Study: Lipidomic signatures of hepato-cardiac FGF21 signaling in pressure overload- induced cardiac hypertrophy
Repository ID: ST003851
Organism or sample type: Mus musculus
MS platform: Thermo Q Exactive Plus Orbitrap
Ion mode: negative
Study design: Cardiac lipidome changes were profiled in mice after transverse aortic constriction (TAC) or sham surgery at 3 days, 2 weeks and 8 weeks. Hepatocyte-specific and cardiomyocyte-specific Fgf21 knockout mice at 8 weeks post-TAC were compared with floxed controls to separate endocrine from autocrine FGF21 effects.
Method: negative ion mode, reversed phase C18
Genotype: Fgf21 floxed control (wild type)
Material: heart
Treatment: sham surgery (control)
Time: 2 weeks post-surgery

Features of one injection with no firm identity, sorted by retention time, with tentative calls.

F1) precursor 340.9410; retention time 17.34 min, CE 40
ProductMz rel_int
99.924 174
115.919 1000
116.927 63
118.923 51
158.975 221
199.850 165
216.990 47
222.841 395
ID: Reads as inorganic or metal-containing ion. (p = 0.80)

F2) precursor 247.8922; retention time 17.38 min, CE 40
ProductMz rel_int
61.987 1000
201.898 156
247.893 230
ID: Reads as inorganic or metal-containing ion. (p = 0.80)

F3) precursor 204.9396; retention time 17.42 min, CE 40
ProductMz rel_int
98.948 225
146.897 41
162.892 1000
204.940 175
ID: Reads as inorganic or metal-containing ion. (p = 0.80)

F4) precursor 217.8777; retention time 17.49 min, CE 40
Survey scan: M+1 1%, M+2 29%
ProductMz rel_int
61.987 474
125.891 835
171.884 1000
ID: Reads as inorganic or metal-containing ion. (p = 0.80)

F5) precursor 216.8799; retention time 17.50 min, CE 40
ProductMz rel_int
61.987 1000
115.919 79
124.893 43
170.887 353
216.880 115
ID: Reads as inorganic or metal-containing ion. (p = 0.80)

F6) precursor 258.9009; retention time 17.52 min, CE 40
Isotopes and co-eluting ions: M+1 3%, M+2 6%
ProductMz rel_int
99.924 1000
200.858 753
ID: Reads as inorganic or metal-containing ion. (p = 0.80)

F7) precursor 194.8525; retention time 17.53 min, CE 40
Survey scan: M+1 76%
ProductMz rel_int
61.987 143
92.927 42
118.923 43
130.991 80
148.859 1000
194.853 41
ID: Reads as inorganic or metal-containing ion. (p = 0.80)

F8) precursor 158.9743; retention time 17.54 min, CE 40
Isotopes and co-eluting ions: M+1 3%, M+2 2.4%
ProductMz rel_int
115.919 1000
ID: Reads as inorganic or metal-containing ion. (p = 0.80)

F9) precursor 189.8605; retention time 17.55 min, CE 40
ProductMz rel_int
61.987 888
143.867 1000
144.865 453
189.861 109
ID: Reads as inorganic or metal-containing ion. (p = 0.80)

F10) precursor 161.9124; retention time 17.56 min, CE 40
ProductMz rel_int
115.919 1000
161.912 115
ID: Reads as inorganic or metal-containing ion. (p = 0.80)

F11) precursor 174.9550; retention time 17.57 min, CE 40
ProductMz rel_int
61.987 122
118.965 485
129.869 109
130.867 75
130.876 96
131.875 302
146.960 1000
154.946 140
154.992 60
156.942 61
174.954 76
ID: Reads as inorganic or metal-containing ion. (p = 0.80) The spectrum may be mixed.

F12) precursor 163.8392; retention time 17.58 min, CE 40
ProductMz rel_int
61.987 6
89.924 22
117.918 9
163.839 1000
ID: Reads as inorganic or metal-containing ion. This scan alone may not settle the call. (p = 0.78)

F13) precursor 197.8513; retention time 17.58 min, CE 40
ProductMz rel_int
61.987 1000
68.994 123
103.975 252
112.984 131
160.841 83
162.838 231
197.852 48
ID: Reads as inorganic or metal-containing ion. (p = 0.80) The spectrum may be mixed.

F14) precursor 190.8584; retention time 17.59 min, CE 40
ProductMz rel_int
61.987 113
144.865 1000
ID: Reads as inorganic or metal-containing ion. This scan alone may not settle the call. (p = 0.78)

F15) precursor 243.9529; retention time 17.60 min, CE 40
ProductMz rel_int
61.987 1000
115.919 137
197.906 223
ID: Reads as inorganic or metal-containing ion. (p = 0.80) The spectrum may be mixed.

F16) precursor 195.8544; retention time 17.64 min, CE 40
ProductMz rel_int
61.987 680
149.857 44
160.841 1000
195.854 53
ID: Reads as inorganic or metal-containing ion. (p = 0.80) The spectrum may be mixed.

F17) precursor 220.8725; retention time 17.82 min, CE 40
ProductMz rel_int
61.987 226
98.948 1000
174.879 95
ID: Reads as inorganic or metal-containing ion. (p = 0.80) The spectrum may be mixed.

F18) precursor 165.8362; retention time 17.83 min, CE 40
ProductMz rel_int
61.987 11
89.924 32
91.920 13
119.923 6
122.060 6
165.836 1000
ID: Reads as inorganic or metal-containing ion. (p = 0.80)

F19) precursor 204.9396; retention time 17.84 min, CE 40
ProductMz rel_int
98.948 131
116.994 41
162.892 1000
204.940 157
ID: Reads as inorganic or metal-containing ion. (p = 0.80)

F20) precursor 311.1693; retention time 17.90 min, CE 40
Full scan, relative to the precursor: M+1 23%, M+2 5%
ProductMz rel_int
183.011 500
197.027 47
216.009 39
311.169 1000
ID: C17H27O3S-; most likely C17H28O3S as [M-H]-. No structure assigned. The call may need more than this one scan. (p = 0.70).
Assigned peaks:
311.169: precursor
183.011: C8H7O3S- (loss of C9H20)
Chance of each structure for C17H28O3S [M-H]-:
4-undecan-3-ylbenzenesulfonic acid, CCCCCCCCC(CC)c1ccc(S(=O)(=O)O)cc1 (9%)
4-undecan-6-ylbenzenesulfonic acid, CCCCCC(CCCCC)c1ccc(S(=O)(=O)O)cc1 (8%)
C11-LAS, CCCCCCC(CCCC)c1ccc(S(=O)(=O)O)cc1 (5%)
4-undecan-2-ylbenzenesulfonic acid, CCCCCCCCCC(C)c1ccc(S(=O)(=O)O)cc1 (5%)
not listed (73%)

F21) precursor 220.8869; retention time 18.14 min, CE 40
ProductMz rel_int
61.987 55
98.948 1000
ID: Reads as inorganic or metal-containing ion. (p = 0.80)

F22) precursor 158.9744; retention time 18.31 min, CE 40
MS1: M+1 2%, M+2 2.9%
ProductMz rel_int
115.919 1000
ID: Reads as inorganic or metal-containing ion. (p = 0.80)

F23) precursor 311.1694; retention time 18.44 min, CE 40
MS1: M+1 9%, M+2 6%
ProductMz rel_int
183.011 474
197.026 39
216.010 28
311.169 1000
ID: C17H27O3S-; most likely C17H28O3S as [M-H]-. No structure assigned. The call may need more than this one scan. (p = 0.70).
Assigned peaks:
311.169: precursor
183.011: C8H7O3S- (loss of C9H20)
Chance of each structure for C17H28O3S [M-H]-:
4-undecan-3-ylbenzenesulfonic acid, CCCCCCCCC(CC)c1ccc(S(=O)(=O)O)cc1 (9%)
4-undecan-6-ylbenzenesulfonic acid, CCCCCC(CCCCC)c1ccc(S(=O)(=O)O)cc1 (8%)
C11-LAS, CCCCCCC(CCCC)c1ccc(S(=O)(=O)O)cc1 (5%)
4-undecan-2-ylbenzenesulfonic acid, CCCCCCCCCC(C)c1ccc(S(=O)(=O)O)cc1 (5%)
not listed (73%)

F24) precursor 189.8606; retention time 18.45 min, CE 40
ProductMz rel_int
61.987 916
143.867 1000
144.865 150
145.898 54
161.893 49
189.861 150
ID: Reads as inorganic or metal-containing ion. (p = 0.80)

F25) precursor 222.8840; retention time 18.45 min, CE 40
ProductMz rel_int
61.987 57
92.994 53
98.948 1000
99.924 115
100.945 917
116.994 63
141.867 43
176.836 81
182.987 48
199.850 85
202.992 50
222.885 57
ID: Reads as inorganic or metal-containing ion. (p = 0.80)

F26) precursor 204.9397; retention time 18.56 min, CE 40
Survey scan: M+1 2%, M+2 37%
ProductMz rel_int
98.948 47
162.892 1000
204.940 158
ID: Reads as inorganic or metal-containing ion. (p = 0.80)

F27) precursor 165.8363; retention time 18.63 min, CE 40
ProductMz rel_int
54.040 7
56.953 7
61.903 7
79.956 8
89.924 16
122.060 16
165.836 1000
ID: Reads as inorganic or metal-containing ion. (p = 0.65)

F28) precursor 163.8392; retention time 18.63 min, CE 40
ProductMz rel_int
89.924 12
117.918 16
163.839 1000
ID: Reads as inorganic or metal-containing ion. This scan alone may not settle the call. (p = 0.78)

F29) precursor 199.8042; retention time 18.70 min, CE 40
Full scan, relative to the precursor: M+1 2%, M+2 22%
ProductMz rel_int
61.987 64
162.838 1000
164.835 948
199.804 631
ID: Reads as inorganic or metal-containing ion. This scan alone may not settle the call. (p = 0.77)
